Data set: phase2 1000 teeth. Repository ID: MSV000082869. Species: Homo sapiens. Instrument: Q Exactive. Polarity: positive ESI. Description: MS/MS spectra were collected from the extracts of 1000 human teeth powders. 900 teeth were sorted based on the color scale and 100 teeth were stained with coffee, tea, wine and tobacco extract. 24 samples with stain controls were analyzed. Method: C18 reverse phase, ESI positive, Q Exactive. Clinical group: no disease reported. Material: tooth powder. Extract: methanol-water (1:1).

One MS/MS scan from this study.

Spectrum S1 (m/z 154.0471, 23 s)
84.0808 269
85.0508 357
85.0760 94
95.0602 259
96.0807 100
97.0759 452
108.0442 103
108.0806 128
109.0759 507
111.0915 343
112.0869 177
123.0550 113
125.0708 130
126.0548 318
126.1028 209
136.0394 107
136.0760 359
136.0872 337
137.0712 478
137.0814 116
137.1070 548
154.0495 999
Ion formula probably C7H8NO3+.
